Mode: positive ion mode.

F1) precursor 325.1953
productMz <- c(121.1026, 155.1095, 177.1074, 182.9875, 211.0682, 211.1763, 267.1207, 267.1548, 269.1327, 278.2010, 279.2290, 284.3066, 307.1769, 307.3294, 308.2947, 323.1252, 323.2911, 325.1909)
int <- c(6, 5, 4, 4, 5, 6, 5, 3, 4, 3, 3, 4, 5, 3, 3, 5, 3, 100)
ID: Neutral losses: C4H8 to 269.1327. By mass alone: 121.1026 C9H13+. It comes off at 541 s.

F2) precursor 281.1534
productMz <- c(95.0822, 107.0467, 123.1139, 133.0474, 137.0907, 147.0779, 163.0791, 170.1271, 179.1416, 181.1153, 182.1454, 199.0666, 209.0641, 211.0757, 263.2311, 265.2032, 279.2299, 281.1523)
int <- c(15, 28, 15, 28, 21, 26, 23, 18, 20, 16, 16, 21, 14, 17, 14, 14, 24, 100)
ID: Tentative composition C19H21O2+. This scan alone may not settle the call. Much of the strong signal is not assigned to this ion. It comes off at 343 s.

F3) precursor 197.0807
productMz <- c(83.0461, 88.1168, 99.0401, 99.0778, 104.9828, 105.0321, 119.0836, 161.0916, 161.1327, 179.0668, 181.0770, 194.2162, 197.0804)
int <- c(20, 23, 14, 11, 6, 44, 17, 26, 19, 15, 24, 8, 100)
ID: Tentative composition C10H13O4+. This scan alone may not settle the call. It comes off at 47 s.

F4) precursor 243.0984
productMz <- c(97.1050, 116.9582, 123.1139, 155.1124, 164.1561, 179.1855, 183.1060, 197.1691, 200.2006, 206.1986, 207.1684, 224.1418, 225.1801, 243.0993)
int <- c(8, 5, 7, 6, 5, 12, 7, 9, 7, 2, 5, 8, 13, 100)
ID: The ion is C13H16NaO3+. Another ion of the same compound would help confirm this. It comes off at 320 s.

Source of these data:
Organism: Homo sapiens
Mass spectrometer: maXis
This injection: clinical group: deceased; material: skin swab; extract: 80% methanol; method: reverse phase C18, positive ESI, maXis II; treatment: decomposition of donor body outdoors
Data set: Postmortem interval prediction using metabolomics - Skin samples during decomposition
